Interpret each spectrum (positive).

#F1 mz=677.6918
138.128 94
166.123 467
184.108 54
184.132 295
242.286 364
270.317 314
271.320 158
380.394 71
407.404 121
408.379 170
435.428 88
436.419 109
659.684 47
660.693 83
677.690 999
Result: By mass alone: 166.123 C10H16NO+, 138.128 C9H16N+. Retention 10.8 min.

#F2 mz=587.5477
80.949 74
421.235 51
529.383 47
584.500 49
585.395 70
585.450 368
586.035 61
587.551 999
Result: The ion is C36H72N2NaO2+. This ion alone may not settle the call. Retention 11.0 min.

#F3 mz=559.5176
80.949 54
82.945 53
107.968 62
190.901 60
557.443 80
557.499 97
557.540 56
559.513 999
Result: Likely inorganic or metal-containing ion. This scan alone may not settle the call. Retention 11.3 min.

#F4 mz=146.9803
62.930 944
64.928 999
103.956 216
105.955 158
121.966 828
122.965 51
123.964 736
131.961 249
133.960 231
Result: Likely inorganic or metal-containing ion. Retention 11.3 min.

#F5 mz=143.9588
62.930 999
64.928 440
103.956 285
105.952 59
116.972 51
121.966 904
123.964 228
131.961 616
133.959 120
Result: Likely inorganic or metal-containing ion. Retention 11.5 min.

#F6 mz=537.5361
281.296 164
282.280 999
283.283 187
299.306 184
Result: Tentatively N-[2-(hexadecanoylamino)ethyl]hexadecanamide, CCCCCCCCCCCCCCCC(=O)NCCNC(=O)CCCCCCCCCCCCCCC or a related isomer (C34H68N2O2, [M+H]+). Retention 11.6 min.
Peak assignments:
- 281.296 = C18H37N2+
- 282.280 = C18H36NO+
- 299.306 = C18H39N2O+
Structure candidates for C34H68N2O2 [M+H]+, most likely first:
- N-[2-(hexadecanoylamino)ethyl]hexadecanamide, CCCCCCCCCCCCCCCC(=O)NCCNC(=O)CCCCCCCCCCCCCCC, p=68%
- none of these, p=32%

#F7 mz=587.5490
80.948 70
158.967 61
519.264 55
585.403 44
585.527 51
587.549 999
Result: Likely inorganic or metal-containing ion. Retention 11.6 min.

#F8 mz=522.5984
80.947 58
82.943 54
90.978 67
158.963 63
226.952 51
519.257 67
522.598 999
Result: Likely inorganic or metal-containing ion. Retention 11.9 min.

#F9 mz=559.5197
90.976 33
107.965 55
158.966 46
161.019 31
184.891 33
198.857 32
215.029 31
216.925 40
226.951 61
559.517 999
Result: Likely inorganic or metal-containing ion. Retention 12.0 min.

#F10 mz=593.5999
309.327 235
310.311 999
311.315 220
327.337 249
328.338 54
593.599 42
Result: [M+H]+ of C38H76N2O2; probably CCCCCCCCCCCCCCCCCC(=O)NCCNC(=O)CCCCCCCCCCCCCCCCC or a near isomer. Class: Fatty Acyls. Retention 12.1 min.
Peak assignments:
- 309.327 = C20H41N2+
- 310.311 = C20H40NO+
- 327.337 = C20H43N2O+
- 593.599 = precursor
Structure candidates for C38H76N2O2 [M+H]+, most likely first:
- CCCCCCCCCCCCCCCCCC(=O)NCCNC(=O)CCCCCCCCCCCCCCCCC, p=75%
- none of these, p=25%

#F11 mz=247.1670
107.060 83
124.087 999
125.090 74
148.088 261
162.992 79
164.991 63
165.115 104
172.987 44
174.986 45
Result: Tentative composition C12H19N6+. Retention 12.1 min.
Peak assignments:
- 107.060 = C6H7N2+
- 124.087 = C6H10N3+
- 148.088 = C8H10N3+ (C4H9N3 lost)

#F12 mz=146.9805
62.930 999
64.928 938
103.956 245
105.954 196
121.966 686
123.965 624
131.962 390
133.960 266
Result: Likely inorganic or metal-containing ion. Retention 12.2 min.

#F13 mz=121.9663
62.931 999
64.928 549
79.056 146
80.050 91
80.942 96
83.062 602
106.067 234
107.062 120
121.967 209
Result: Likely inorganic or metal-containing ion. This scan alone may not settle the call. Retention 12.2 min.

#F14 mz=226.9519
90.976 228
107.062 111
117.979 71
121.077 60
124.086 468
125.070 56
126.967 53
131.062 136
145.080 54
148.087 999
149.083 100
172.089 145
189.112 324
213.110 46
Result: Likely inorganic or metal-containing ion. This scan alone may not settle the call. Retention 12.2 min.

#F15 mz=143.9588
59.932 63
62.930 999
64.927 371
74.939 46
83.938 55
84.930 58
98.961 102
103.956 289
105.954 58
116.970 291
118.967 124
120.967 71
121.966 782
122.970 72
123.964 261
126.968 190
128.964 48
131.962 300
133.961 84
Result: Likely inorganic or metal-containing ion. Retention 12.2 min.

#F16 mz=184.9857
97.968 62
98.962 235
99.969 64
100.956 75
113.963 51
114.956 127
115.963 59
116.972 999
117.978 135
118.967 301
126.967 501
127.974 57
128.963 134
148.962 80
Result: Likely inorganic or metal-containing ion. Retention 12.2 min.

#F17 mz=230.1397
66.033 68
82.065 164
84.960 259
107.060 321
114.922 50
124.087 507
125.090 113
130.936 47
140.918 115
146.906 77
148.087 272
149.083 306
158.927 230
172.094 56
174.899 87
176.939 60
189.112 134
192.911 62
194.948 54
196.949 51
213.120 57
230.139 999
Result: Tentative composition C12H16N5+. This scan alone may not settle the call. Retention 12.3 min.
Peak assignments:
- 66.033 = C4H4N+
- 82.065 = C5H8N+
- 107.060 = C6H7N2+
- 124.087 = C6H10N3+
- 148.087 = C8H10N3+ (C4H6N2 lost)
- 149.083 = C7H9N4+ (C5H7N lost)
- 230.139 = precursor

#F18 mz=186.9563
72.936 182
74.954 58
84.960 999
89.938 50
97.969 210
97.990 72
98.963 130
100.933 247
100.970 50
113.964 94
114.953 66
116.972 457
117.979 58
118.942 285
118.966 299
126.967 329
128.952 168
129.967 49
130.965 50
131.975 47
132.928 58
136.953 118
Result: Likely inorganic or metal-containing ion. Retention 12.4 min.

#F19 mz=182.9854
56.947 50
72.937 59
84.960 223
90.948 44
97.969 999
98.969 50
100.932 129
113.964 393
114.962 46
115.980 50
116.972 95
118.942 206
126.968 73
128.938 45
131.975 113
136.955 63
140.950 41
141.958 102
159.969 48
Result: Likely inorganic or metal-containing ion. Retention 12.4 min.

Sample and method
Organism or sample type: Acinonyx jubatus
Mass spectrometer: maXis
Project: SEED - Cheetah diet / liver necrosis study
Keywords: cheetah, liver, diet, food, fecal
